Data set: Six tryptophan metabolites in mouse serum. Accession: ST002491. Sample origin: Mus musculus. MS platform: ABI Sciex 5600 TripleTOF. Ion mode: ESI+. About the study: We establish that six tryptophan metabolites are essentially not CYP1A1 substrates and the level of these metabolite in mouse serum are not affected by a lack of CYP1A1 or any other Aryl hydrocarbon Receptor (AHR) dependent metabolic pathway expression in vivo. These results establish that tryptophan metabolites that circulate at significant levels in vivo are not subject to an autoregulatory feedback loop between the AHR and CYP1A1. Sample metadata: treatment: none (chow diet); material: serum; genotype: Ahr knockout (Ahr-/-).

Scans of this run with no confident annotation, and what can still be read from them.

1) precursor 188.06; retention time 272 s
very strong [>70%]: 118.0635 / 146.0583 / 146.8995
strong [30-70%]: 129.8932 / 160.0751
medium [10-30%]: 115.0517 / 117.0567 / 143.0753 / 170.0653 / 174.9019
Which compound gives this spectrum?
Likely inorganic or metal-containing ion. A better scan would help confirm this. Estimated probability 0.78.

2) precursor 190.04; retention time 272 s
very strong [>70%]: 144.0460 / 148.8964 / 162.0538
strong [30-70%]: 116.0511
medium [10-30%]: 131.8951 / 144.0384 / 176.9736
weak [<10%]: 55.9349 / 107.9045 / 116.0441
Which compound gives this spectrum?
Likely inorganic or metal-containing ion. A better scan would help confirm this. Estimated probability 0.78.

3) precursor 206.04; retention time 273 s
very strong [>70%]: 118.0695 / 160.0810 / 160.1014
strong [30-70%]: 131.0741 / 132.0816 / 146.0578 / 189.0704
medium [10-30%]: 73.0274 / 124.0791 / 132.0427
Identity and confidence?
Likely inorganic or metal-containing ion. A better scan would help confirm this. Estimated probability 0.78. The spectrum may be mixed.
